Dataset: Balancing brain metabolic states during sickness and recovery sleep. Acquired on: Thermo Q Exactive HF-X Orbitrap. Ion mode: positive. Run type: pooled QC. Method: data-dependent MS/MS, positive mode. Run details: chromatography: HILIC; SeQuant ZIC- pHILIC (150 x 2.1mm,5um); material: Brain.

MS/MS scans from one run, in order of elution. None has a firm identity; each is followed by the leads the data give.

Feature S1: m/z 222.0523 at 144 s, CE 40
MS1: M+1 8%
peak 55.0543 2
peak 71.0490 2
peak 83.0490 7 [C5H7O+ (loss of C2H6NO4P)]
peak 98.9840 4 [H4O4P+ (loss of C7H9NO)]
peak 151.0152 2
peak 181.0258 100 [C5H10O5P+ (loss of C2H3N)]
What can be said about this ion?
Best ion formula, uncertain: C7H13NO5P+. (p = 0.80)

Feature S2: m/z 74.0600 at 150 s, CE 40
peak 56.0494 8 [C3H6N+ (loss of H2O)]
peak 57.0449 8
peak 74.0599 100 [C3H8NO+ precursor]
Annotation?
Likely formula C3H7NO ([M+H]+, ion C3H8NO+). (p = 0.98) The spectrum may be mixed.
Structure candidates for C3H7NO [M+H]+, most likely first: N-Methylacetamide, CNC(C)=O 18%; Dimethylformamide, CN(C)C=O 8%; Oxazolidine, C1COCN1 5%; Acetone oxime, CC(C)=NO 5%; Propanamide, CCC(N)=O 4%; none of these 60%

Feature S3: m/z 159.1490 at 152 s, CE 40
peak 57.0336 15 [C3H5O+ (loss of C5H14N2)]
peak 70.0650 16 [C4H8N+ (loss of C4H11NO)]
peak 72.0442 38 [C3H6NO+ (loss of C5H13N)]
peak 72.0806 100 [C4H10N+ (loss of C4H9NO)]
peak 98.0962 30 [C6H12N+ (loss of C2H7NO)]
peak 103.0945 12
peak 115.0945 17
peak 116.1067 22 [C6H14NO+ (loss of C2H5N)]
peak 131.0836 12
peak 142.1221 12 [C8H16NO+ (loss of NH3)]
Annotation?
Likely formula C8H18N2O ([M+H]+, ion C8H19N2O+). (p = 0.84) The spectrum may be mixed.

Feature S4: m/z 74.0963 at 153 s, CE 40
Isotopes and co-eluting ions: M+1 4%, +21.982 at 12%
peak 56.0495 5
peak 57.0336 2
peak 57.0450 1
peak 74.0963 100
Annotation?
Composition C4H12N+; not identified further. A better scan would help confirm this.

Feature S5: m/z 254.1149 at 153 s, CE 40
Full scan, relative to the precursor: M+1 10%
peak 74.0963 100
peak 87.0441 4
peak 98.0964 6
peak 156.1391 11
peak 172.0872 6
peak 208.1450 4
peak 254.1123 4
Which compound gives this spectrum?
Neutral losses: H3PO4 to 156.1391. Small ions: 98.0964 C6H12N+, 74.0963 C4H12N+. Formula candidates: C9H21NO5P+ (score 0.31, explains 65%).

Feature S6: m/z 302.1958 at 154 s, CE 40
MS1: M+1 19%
peak 81.0697 14 [C6H9+]
peak 84.0807 10 [C5H10N+]
peak 85.0646 5 [C5H9O+]
peak 102.0913 78 [C5H12NO+]
peak 123.1166 20 [C9H15+ (loss of C6H13NO5)]
peak 128.1069 4 [C7H14NO+ (loss of C8H14O4)]
peak 145.0494 19 [C6H9O4+ (loss of C9H19NO)]
peak 162.0762 8 [C6H12NO4+ (loss of C9H16O)]
peak 202.1071 31 [C9H16NO4+ (loss of C6H12O)]
peak 302.1956 100 [C15H28NO5+ precursor]
What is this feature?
[M+H]+ of C15H27NO5; a weak lead is CC1(C)CC(OC(=O)CCC(=O)O)CC(C)(C)N1CCO or something close to it. (p = 0.50).
Structure candidates for C15H27NO5 [M+H]+, most likely first: CC1(C)CC(O)CC(C)(C)N1CCOC(=O)CCC(=O)O 30%; CC1(C)CC(OC(=O)CCC(=O)O)CC(C)(C)N1CCO 30%; none of these 40%

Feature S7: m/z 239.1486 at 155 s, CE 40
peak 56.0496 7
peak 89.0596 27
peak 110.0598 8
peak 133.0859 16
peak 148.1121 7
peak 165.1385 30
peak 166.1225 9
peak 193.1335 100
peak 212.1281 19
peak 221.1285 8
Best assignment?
Small ions: 166.1225 C10H16NO+, 165.1385 C10H17N2+, 133.0859 C6H13O3+, 110.0598 C6H8NO+, 89.0596 C4H9O2+, 56.0496 C3H6N+. The spectrum may be mixed.

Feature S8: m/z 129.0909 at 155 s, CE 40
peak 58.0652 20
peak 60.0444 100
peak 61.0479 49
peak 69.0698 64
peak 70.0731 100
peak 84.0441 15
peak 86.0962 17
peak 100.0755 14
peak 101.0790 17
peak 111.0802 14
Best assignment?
Neutral losses: C2H4O2 to 69.0698. Small ions: 111.0802 C7H11O+, 100.0755 C5H10NO+, 84.0441 C4H6NO+, 69.0698 C5H9+, 60.0444 C2H6NO+, 58.0652 C3H8N+. The spectrum may be mixed.

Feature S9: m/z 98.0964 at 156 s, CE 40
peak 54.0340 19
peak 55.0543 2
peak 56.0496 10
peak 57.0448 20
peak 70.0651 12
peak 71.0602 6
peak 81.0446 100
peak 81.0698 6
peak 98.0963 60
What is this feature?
Likely formula C6H11N ([M+H]+, ion C6H12N+). The spectrum may be mixed.

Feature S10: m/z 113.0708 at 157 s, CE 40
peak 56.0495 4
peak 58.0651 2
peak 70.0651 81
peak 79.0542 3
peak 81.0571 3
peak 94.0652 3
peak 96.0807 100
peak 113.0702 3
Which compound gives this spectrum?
Likely formula C5H8N2O ([M+H]+, ion C5H9N2O+). The spectrum may be mixed.

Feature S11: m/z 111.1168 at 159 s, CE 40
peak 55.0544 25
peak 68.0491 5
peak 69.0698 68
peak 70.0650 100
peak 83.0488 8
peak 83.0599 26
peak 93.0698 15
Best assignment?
Neutral losses: C3H6 to 69.0698. Small ions: 69.0698 C5H9+, 55.0544 C4H7+. The spectrum may be mixed.

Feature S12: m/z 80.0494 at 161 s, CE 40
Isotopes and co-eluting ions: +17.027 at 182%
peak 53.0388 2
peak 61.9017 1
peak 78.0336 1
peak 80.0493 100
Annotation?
Composition C5H6N+; not identified further. Possibly formed in the source.

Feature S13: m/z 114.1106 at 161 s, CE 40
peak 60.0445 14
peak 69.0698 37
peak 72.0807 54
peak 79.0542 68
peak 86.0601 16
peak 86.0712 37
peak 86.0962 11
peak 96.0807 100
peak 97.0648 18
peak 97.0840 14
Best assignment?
Likely formula C6H12N2 ([M+H]+, ion C6H13N2+). What was isolated is the M+1 isotope of that ion. (p = 0.89) The spectrum may be mixed.

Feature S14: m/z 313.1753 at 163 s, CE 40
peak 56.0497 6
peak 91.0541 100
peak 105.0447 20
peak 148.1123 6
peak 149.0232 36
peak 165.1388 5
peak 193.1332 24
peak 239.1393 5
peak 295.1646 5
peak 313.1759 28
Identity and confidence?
Formula candidates: C15H25N2O5+ (score 0.96, explains 97%). The first would be C15H24N2O5 as [M+H]+. Under C15H25N2O5+: fragments: 295.1646 C15H23N2O4+, 239.1393 C12H19N2O3+, 193.1332 C11H17N2O+, 165.1388 C10H17N2+, 149.0232 C8H5O3+, 148.1123 C10H14N+, 105.0447 C6H5N2+, 91.0541 C7H7+, 56.0497 C3H6N+. The spectrum may be mixed.

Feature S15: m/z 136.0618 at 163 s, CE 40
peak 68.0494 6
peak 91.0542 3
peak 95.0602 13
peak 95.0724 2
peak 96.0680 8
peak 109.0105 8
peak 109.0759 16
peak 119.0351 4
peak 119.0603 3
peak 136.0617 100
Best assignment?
Composition C5H6N5+; not identified further. The spectrum may be mixed.

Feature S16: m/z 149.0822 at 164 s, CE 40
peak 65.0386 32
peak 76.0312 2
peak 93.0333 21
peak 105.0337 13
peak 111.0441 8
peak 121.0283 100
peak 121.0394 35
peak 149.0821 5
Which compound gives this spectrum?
Best ion formula, uncertain: C7H9N4+. Possibly formed in the source. The spectrum may be mixed.

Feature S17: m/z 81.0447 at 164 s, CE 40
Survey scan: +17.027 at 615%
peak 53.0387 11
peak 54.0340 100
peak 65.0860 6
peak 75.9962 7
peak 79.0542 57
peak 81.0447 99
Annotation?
Neutral losses: HCN to 54.0340. Small ions: 54.0340 C3H4N+, 53.0387 C4H5+.

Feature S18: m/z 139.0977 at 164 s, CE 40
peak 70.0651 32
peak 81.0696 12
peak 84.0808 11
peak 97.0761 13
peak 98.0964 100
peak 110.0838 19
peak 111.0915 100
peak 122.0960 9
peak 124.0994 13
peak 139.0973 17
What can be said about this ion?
Likely formula C6H10N4 ([M+H]+, ion C6H11N4+). The spectrum may be mixed.

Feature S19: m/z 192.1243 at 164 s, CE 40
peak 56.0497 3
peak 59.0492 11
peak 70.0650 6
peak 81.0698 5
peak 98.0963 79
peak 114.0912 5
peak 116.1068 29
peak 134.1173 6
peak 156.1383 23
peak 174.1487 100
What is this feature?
Composition C9H14N5+; not identified further. Another ion of the same compound would help confirm this. The spectrum may be mixed.

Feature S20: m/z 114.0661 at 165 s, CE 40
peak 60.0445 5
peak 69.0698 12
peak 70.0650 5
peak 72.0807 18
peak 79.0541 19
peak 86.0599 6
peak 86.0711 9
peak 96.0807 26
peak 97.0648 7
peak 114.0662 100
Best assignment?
Composition C4H8N3O+; not identified further. A better scan would help confirm this. The spectrum may be mixed.

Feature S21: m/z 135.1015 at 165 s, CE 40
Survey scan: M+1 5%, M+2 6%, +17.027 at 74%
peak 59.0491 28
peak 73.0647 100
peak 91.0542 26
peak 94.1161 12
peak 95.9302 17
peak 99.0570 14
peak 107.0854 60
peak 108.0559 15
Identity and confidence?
Likely formula C6H14O3 ([M+H]+, ion C6H15O3+).

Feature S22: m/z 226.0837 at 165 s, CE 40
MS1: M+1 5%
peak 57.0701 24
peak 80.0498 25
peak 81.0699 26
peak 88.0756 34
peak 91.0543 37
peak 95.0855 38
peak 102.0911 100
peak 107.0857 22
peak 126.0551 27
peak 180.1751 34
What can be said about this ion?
Formula candidates: C7H17NO5P+ (score 0.51, explains 78%). The first would be C7H16NO5P as [M+H]+. Under C7H17NO5P+: fragments: 126.0551 C6H8NO2+, 102.0911 C5H12NO+, 95.0855 C7H11+, 91.0543 C7H7+, 88.0756 C4H10NO+, 81.0699 C6H9+, 80.0498 C5H6N+, 57.0701 C4H9+.

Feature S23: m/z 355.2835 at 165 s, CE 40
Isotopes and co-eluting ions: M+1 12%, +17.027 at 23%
peak 57.0700 64 [C4H9+]
peak 71.0856 20 [C5H11+]
peak 73.0467 44
peak 91.0573 50
peak 95.0855 19 [C7H11+]
peak 127.1116 32 [C8H15O+]
peak 155.1431 22 [C10H19O+]
peak 268.9778 18
peak 285.0095 36
peak 355.2836 100 [C21H39O4+ precursor]
Annotation?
Best ion formula, uncertain: C21H39O4+. Possibly formed in the source. (p = 0.70)

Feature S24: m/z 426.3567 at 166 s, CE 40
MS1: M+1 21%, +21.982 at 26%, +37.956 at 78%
peak 60.0810 9 [C3H10N+]
peak 85.0283 100 [C4H5O2+]
peak 179.8095 2
peak 192.0057 3
peak 231.8999 4
peak 426.3569 71 [C25H48NO4+ precursor]
What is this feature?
Best ion formula, uncertain: C25H48NO4+. Likely class: Fatty Acyls. (p = 0.88)

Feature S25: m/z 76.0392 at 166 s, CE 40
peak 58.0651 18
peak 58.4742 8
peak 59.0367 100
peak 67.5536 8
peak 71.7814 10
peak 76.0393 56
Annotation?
Likely formula C2H5NO2 ([M+H]+, ion C2H6NO2+). (p = 1.00).
Structure candidates for C2H5NO2 [M+H]+, most likely first: Acetohydroxamic acid, CC(=O)NO 32%; aci-nitroethane, CC=[N+]([O-])O 14%; 1-hydroperoxyethenamine, C=C(N)OO 3%; none of these 51%

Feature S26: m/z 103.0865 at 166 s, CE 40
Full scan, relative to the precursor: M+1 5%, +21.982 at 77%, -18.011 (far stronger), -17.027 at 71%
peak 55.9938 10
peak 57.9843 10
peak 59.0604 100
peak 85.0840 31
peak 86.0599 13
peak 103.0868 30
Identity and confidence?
Neutral losses: NH3 to 86.0599. Small ions: 86.0599 C4H8NO+, 59.0604 C2H7N2+.

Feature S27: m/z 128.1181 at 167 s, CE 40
peak 54.0631 3
peak 57.0450 5 [C2H5N2+ (loss of C4H9N)]
peak 58.0653 28 [C3H8N+ (loss of C3H6N2)]
peak 60.0445 100
peak 69.0698 97 [C5H9+ (loss of CH5N3)]
peak 100.0755 22
What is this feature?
Likely formula C6H13N3 ([M+H]+, ion C6H14N3+). (p = 0.75) The spectrum may be mixed.
Structure candidates for C6H13N3 [M+H]+, most likely first: Galegine, CC(C)=CCNC(=N)N 33%; 2-pent-4-enylguanidine, C=CCCCN=C(N)N 7%; none of these 60%

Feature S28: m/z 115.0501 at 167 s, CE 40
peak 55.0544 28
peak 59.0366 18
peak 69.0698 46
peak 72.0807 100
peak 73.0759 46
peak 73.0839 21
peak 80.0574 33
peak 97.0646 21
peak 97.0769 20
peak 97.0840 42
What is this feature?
Unassigned. The spectrum may be mixed.

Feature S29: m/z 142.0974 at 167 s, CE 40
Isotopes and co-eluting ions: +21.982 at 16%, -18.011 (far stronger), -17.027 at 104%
peak 70.0651 43 [C4H8N+ (loss of C2H4N2O)]
peak 71.0685 33
peak 72.0807 74 [C4H10N+ (loss of C2H2N2O)]
peak 83.0604 39 [C4H7N2+ (loss of C2H5NO)]
peak 96.0809 37
peak 100.0501 44 [C3H6N3O+ (loss of C3H6)]
peak 100.0866 53 [C4H10N3+ (loss of C2H2O)]
peak 112.0867 56 [C5H10N3+ (loss of CH2O)]
peak 124.1117 46
peak 142.0974 100 [C6H12N3O+ precursor]
Which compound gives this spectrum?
Likely formula C6H11N3O ([M+H]+, ion C6H12N3O+). (p = 0.73)

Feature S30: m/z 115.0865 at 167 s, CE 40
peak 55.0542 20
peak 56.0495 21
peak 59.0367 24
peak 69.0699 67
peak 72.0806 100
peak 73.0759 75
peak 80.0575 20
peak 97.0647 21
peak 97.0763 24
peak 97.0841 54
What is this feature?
Neutral losses: C2H2O to 73.0759, HNCO to 72.0806. Formula candidates: C5H11N2O+ (score 0.87, explains 62%). The first would be C5H10N2O as [M+H]+. Under C5H11N2O+: fragment formulas: 97.0763 C5H9N2+, 73.0759 C3H9N2+, 72.0806 C4H10N+, 56.0495 C3H6N+, 55.0542 C4H7+. The spectrum may be mixed.

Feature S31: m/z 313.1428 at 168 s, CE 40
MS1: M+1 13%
peak 56.0495 10
peak 91.0541 100 [C7H7+]
peak 105.0446 31
peak 148.1120 7
peak 149.0232 42 [C8H5O3+ (loss of C11H16O)]
peak 164.1071 5
peak 165.1388 7
peak 176.1063 6
peak 193.1335 30
peak 239.1396 6
What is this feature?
[M+H]+ of C19H20O4; a weak lead is Benzyl butyl phthalate, CCCCOC(=O)c1ccccc1C(=O)OCc1ccccc1 or something close to it. This spectrum alone may not be enough to confirm it. (p = 0.50).
Structure candidates for C19H20O4 [M+H]+, most likely first: Benzyl butyl phthalate, CCCCOC(=O)c1ccccc1C(=O)OCc1ccccc1 50%; none of these 50%

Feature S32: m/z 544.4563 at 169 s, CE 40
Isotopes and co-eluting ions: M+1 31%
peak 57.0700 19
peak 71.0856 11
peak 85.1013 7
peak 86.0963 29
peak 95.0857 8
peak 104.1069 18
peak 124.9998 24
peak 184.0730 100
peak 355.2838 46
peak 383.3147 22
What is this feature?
Small ions: 104.1069 C5H14NO+, 95.0857 C7H11+, 86.0963 C5H12N+, 85.1013 C6H13+, 71.0856 C5H11+, 57.0700 C4H9+.

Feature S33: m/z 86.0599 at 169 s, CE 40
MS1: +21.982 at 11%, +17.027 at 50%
peak 56.0497 1 [C3H6N+ (loss of CH2O)]
peak 58.0527 2
peak 58.0652 5 [C3H8N+ (loss of CO)]
peak 68.0493 2 [C4H6N+ (loss of H2O)]
peak 69.0334 6 [C4H5O+ (loss of NH3)]
peak 69.0572 1
peak 79.1012 1
peak 86.0599 100 [C4H8NO+ precursor]
Annotation?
Likely formula C4H7NO ([M+H]+, ion C4H8NO+). (p = 0.83)

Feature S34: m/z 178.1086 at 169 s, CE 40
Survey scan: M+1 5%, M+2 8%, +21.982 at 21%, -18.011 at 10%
peak 95.0605 38 [C5H7N2+ (loss of C3H5N3)]
peak 109.0761 25 [C6H9N2+ (loss of C2H3N3)]
peak 110.0713 54 [C5H8N3+ (loss of C3H4N2)]
peak 135.0666 21 [C6H7N4+ (loss of C2H5N)]
peak 136.0866 86 [C7H10N3+ (loss of CH2N2)]
peak 137.0820 90 [C6H9N4+ (loss of C2H3N)]
peak 149.0233 25
peak 150.0266 100
peak 161.0821 23 [C8H9N4+ (loss of NH3)]
peak 178.1081 96 [C8H12N5+ precursor]
What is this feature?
Composition C8H12N5+; not identified further. (p = 1.00)
